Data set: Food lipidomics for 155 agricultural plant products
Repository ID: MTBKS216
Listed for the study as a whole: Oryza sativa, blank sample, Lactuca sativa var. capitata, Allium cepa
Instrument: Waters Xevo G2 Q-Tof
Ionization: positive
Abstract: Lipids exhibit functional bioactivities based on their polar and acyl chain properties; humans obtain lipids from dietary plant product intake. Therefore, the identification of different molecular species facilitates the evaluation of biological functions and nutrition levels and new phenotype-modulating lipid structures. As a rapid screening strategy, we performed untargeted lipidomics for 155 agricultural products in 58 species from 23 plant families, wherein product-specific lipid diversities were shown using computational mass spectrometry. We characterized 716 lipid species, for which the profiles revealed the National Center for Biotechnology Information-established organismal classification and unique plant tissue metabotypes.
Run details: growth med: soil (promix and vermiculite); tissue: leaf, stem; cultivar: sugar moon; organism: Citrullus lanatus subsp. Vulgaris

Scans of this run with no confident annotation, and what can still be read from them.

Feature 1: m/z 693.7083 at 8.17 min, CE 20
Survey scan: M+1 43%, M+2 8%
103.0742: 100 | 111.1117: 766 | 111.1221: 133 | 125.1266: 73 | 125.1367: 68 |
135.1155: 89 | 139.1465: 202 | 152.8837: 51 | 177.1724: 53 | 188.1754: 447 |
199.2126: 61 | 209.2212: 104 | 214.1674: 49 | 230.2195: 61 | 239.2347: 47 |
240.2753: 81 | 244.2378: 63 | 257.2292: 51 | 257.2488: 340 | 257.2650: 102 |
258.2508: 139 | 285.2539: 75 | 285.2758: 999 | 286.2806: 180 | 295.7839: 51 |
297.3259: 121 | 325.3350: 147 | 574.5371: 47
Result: C46H93O3+; most likely C46H92O3 as [M+H]+. No structure assigned. Likely class: Fatty Acyls. A better scan would help confirm this. Estimated probability 0.74.
Peaks: 103.0742 = C5H11O2+ | 135.1155 = C10H15+ | 139.1465 = C10H19+ | 239.2347 = C16H31O+ | 257.2488 = C16H33O2+ | 285.2758 = C18H37O2+
Candidates for C46H92O3 [M+H]+, with the chance of each: 30-hydroxytriacontyl hexadecanoate, CCCCCCCCCCCCCCCC(=O)OCCCCCCCCCCCCCCCCCCCCCCCCCCCCCCO: 0.17 | 7-hydroxytriacontyl hexadecanoate, CCCCCCCCCCCCCCCCCCCCCCCC(O)CCCCCCOC(=O)CCCCCCCCCCCCCCC: 0.08 | something else: 0.75

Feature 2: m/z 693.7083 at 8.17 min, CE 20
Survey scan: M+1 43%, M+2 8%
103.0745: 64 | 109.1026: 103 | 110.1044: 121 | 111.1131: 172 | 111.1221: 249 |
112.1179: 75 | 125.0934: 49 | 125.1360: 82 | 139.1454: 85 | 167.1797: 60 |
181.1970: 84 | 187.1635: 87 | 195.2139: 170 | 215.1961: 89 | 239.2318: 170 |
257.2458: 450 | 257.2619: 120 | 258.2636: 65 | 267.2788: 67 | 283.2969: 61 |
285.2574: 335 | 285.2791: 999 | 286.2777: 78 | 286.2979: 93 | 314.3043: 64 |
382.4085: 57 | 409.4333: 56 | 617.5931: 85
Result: C46H93O3+; most likely C46H92O3 as [M+H]+. No structure assigned. Likely class: Fatty Acyls. A better scan would help confirm this. Estimated probability 0.74.
Peaks: 103.0745 = C5H11O2+ | 109.1026 = C8H13+ | 167.1797 = C12H23+ | 181.1970 = C13H25+ | 257.2458 = C16H33O2+ | 283.2969 = C19H39O+ | 285.2791 = C18H37O2+
Candidates for C46H92O3 [M+H]+, with the chance of each: 30-hydroxytriacontyl hexadecanoate, CCCCCCCCCCCCCCCC(=O)OCCCCCCCCCCCCCCCCCCCCCCCCCCCCCCO: 0.17 | 7-hydroxytriacontyl hexadecanoate, CCCCCCCCCCCCCCCCCCCCCCCC(O)CCCCCCOC(=O)CCCCCCCCCCCCCCC: 0.08 | something else: 0.75

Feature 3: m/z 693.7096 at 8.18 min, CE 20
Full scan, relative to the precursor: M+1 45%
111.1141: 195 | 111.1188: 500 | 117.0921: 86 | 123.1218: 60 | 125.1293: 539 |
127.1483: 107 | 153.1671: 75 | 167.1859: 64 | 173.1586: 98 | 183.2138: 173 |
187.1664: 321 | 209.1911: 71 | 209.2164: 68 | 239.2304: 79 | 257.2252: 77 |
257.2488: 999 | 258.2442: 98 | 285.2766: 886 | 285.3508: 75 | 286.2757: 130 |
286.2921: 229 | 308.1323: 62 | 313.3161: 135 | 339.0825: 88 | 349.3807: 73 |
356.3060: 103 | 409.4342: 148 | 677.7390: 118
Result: Tentative composition C46H93O3+. A better scan would help confirm this. Much of the strong signal is not assigned to this ion.

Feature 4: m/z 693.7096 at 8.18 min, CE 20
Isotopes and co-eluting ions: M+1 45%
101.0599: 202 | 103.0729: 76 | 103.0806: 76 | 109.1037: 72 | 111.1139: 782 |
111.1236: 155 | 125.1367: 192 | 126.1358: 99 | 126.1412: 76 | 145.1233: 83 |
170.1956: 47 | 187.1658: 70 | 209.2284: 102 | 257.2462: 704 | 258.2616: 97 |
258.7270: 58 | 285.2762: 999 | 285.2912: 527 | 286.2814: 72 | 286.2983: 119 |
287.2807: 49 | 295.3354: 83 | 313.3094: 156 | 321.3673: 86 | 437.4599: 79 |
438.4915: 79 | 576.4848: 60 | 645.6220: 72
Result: C46H93O3+; most likely C46H92O3 as [M+H]+. No structure assigned. Likely class: Fatty Acyls. A better scan would help confirm this. Estimated probability 0.74.
Peaks: 101.0599 = C5H9O2+ | 145.1233 = C8H17O2+ | 209.2284 = C15H29+ | 257.2462 = C16H33O2+ | 285.2762 = C18H37O2+ | 295.3354 = C21H43+ | 313.3094 = C20H41O2+
Candidates for C46H92O3 [M+H]+, with the chance of each: 30-hydroxytriacontyl hexadecanoate, CCCCCCCCCCCCCCCC(=O)OCCCCCCCCCCCCCCCCCCCCCCCCCCCCCCO: 0.17 | 7-hydroxytriacontyl hexadecanoate, CCCCCCCCCCCCCCCCCCCCCCCC(O)CCCCCCOC(=O)CCCCCCCCCCCCCCC: 0.08 | something else: 0.75

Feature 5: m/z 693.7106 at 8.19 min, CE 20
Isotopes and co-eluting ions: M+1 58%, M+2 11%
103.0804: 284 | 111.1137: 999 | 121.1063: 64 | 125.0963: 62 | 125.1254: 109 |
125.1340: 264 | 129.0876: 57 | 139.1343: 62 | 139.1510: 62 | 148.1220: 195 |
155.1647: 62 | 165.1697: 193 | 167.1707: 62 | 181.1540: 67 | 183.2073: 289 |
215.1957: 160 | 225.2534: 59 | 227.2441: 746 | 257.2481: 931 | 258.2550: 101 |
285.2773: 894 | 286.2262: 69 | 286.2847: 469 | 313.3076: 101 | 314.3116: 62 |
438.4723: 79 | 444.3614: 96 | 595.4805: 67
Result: Tentative composition C46H93O3+. A better scan would help confirm this. Much of the strong signal is not assigned to this ion.

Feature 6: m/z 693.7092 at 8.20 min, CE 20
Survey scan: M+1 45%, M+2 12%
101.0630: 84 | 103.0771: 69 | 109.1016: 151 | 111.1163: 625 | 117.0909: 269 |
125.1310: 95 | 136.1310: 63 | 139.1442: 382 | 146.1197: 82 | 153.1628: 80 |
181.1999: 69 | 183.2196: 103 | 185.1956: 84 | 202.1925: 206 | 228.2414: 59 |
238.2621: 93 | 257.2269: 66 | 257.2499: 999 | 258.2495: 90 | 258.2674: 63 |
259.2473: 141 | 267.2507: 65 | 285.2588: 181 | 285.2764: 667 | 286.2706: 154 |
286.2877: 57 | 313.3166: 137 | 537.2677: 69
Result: C46H93O3+; most likely C46H92O3 as [M+H]+. No structure assigned. Likely class: Fatty Acyls. A better scan would help confirm this. Estimated probability 0.74.
Peaks: 103.0771 = C5H11O2+ | 109.1016 = C8H13+ | 111.1163 = C8H15+ | 117.0909 = C6H13O2+ | 125.1310 = C9H17+ | 153.1628 = C11H21+ | 257.2499 = C16H33O2+ | 285.2764 = C18H37O2+
Candidates for C46H92O3 [M+H]+, with the chance of each: 30-hydroxytriacontyl hexadecanoate, CCCCCCCCCCCCCCCC(=O)OCCCCCCCCCCCCCCCCCCCCCCCCCCCCCCO: 0.17 | 7-hydroxytriacontyl hexadecanoate, CCCCCCCCCCCCCCCCCCCCCCCC(O)CCCCCCOC(=O)CCCCCCCCCCCCCCC: 0.08 | something else: 0.75

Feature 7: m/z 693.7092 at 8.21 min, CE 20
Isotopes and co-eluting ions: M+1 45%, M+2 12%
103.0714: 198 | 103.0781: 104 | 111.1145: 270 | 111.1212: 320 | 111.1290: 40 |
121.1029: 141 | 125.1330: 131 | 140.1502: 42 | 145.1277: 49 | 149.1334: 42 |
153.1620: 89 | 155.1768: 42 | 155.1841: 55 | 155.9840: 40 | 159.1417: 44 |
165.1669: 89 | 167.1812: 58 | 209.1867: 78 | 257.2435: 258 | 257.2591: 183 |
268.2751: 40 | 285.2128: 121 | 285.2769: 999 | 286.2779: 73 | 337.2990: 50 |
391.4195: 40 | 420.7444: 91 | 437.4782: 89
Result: Tentative composition C46H93O3+. A better scan would help confirm this. Much of the strong signal is not assigned to this ion.

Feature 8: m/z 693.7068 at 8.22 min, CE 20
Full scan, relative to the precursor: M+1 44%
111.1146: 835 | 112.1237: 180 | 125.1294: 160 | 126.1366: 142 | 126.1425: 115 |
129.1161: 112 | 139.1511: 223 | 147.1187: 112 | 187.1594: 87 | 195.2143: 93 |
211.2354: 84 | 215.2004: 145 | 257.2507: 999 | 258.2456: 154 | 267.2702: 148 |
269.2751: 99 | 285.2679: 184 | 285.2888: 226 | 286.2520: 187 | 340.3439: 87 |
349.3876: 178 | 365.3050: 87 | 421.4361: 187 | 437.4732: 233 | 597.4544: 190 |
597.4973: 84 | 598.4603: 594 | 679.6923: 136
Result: Tentative composition C46H93O3+. A better scan would help confirm this. Much of the strong signal is not assigned to this ion.

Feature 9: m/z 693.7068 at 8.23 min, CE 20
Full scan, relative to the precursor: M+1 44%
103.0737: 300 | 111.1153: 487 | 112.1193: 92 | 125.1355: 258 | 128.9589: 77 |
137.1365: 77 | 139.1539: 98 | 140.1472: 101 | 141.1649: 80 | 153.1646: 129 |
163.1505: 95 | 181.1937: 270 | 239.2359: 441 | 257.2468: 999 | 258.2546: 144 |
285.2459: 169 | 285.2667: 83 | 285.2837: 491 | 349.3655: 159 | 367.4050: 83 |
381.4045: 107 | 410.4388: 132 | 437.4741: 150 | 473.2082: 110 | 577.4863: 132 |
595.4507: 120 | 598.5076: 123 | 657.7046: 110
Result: C46H93O3+; most likely C46H92O3 as [M+H]+. No structure assigned. Likely class: Fatty Acyls. A better scan would help confirm this. Estimated probability 0.74.
Peaks: 103.0737 = C5H11O2+ | 111.1153 = C8H15+ | 141.1649 = C10H21+ | 153.1646 = C11H21+ | 181.1937 = C13H25+ | 239.2359 = C16H31O+ | 257.2468 = C16H33O2+ | 437.4741 = C30H61O+
Candidates for C46H92O3 [M+H]+, with the chance of each: 30-hydroxytriacontyl hexadecanoate, CCCCCCCCCCCCCCCC(=O)OCCCCCCCCCCCCCCCCCCCCCCCCCCCCCCO: 0.17 | 7-hydroxytriacontyl hexadecanoate, CCCCCCCCCCCCCCCCCCCCCCCC(O)CCCCCCOC(=O)CCCCCCCCCCCCCCC: 0.08 | something else: 0.75

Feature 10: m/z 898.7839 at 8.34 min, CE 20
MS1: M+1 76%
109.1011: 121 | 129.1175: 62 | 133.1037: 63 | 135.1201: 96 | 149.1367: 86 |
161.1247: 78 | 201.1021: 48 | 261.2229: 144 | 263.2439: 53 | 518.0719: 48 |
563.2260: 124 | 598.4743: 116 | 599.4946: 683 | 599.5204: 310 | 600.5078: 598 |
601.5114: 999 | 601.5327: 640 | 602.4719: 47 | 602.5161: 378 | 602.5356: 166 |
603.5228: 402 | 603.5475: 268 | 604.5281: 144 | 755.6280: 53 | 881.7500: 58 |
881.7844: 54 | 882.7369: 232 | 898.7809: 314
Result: The ion is C57H104NO6+. Likely class: Glycerolipids. A better scan would help confirm this. Estimated probability 0.96.
Peaks: 109.1011 = C8H13+ | 261.2229 = C18H29O+ | 599.5204 = C36H71O6+ | 602.4719 = C37H64NO5+ | 898.7809 = C57H104NO6+ precursor

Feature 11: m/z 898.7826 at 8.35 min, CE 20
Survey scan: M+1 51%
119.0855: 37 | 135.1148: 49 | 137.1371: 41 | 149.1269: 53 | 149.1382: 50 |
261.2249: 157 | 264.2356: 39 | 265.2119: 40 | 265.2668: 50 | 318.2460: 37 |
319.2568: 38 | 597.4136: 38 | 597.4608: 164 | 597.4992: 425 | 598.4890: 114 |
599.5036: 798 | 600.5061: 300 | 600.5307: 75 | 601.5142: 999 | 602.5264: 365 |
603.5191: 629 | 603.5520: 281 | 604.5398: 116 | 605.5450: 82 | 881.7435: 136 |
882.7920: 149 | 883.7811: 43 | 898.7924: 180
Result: The ion is C57H104NO6+. Likely class: Glycerolipids. A better scan would help confirm this. Estimated probability 0.94.
Peaks: 598.4890 = C38H64NO4+ | 599.5036 = C39H67O4+ | 600.5307 = C39H70NO3+ | 601.5142 = C39H69O4+ | 603.5520 = C36H75O6+ | 605.5450 = C39H73O4+ | 898.7924 = C57H104NO6+ precursor

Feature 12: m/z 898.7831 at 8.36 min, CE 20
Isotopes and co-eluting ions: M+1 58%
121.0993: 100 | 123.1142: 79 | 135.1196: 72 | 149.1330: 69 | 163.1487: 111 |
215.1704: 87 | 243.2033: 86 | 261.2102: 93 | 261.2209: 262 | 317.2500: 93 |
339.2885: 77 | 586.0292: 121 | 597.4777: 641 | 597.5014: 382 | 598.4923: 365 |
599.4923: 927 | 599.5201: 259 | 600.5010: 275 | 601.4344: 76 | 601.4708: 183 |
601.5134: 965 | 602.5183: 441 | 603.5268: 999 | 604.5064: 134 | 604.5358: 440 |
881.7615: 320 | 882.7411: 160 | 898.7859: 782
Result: Tentative composition C57H104NO6+. Likely class: Glycerolipids. Estimated probability 0.88.
Peaks: 149.1330 = C11H17+ | 163.1487 = C12H19+ | 261.2209 = C18H29O+ | 317.2500 = C21H33O2+ | 339.2885 = C21H39O3+ | 599.5201 = C36H71O6+ | 600.5010 = C38H66NO4+ | 601.5134 = C39H69O4+ | 604.5358 = C38H70NO4+ | 881.7615 = C57H101O6+ (loss of NH3) | 898.7859 = C57H104NO6+ precursor

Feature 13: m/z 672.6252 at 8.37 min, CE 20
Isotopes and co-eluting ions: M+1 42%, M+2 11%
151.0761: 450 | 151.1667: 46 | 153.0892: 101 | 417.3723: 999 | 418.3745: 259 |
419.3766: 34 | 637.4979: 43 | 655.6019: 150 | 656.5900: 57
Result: Tentatively CCCCCCCCCCCCCCCC(=O)Oc1cc2c(c(C)c1C)OC(C)(CCCC(C)CCCC(C)CCCC(C)C)CC2 or a related isomer (C44H78O3, [M+NH4]+). Estimated probability 0.51.
Peaks: 151.0761 = C9H11O2+ | 153.0892 = C9H13O2+ | 417.3723 = C28H49O2+ | 655.6019 = C44H79O3+ (loss of NH3)
Candidates for C44H78O3 [M+NH4]+, with the chance of each: CCCCCCCCCCCCCCCC(=O)Oc1cc2c(c(C)c1C)OC(C)(CCCC(C)CCCC(C)CCCC(C)C)CC2: 0.22 | CCCCCCCCCCCCCCCC(=O)Oc1cc2c(c(C)c1C)OC(C)C(CCCC(C)CCCC(C)CCCC(C)C)C2: 0.07 | CCCCCCCCCCCCCCCCC1(C)CCc2cc(OC(=O)CCCCCCCCCCCCCCC)c(C)c(C)c2O1 (in silico): 0.05 | CCCCCCCCCCCCCCCC(=O)Oc1cc(C)c2c(c1C)CCC(C)(CCCC(C)CCCC(C)CCCC(C)C)O2 (in silico): 0.03 | something else: 0.63

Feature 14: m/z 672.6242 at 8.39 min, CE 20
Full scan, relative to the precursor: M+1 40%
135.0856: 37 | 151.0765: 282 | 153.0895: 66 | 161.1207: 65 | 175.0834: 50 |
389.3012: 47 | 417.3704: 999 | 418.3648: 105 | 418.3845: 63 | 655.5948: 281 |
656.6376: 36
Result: C44H82NO3+; most likely C44H78O3 as [M+NH4]+. No structure assigned. Estimated probability 0.87.
Peaks: 151.0765 = C9H11O2+ | 153.0895 = C9H13O2+ | 389.3012 = C25H41O3+ | 417.3704 = C28H49O2+ | 418.3648 = C27H48NO2+
Candidates for C44H78O3 [M+NH4]+, with the chance of each: CCCCCCCCCCCCCCCC(=O)Oc1cc2c(c(C)c1C)OC(C)(CCCC(C)CCCC(C)CCCC(C)C)CC2: 0.13 | CCCCCCCCCCCCCCCC(=O)Oc1cc2c(c(C)c1C)OC(C)C(CCCC(C)CCCC(C)CCCC(C)C)C2: 0.13 | something else: 0.74

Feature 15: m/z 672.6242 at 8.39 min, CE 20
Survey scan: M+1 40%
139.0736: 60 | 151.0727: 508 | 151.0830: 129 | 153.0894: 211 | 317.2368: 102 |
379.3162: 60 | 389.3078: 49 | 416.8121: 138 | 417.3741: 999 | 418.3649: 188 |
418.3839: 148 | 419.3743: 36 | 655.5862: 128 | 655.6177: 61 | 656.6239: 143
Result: C44H82NO3+; most likely C44H78O3 as [M+NH4]+. No structure assigned. A better scan would help confirm this. Estimated probability 0.89.
Peaks: 139.0736 = C8H11O2+ | 153.0894 = C9H13O2+ | 389.3078 = C25H41O3+ | 417.3741 = C28H49O2+ | 418.3649 = C27H48NO2+
Candidates for C44H78O3 [M+NH4]+, with the chance of each: CCCCCCCCCCCCCCCC(=O)Oc1cc2c(c(C)c1C)OC(C)(CCCC(C)CCCC(C)CCCC(C)C)CC2: 0.13 | CCCCCCCCCCCCCCCC(=O)Oc1cc2c(c(C)c1C)OC(C)C(CCCC(C)CCCC(C)CCCC(C)C)C2: 0.12 | something else: 0.75
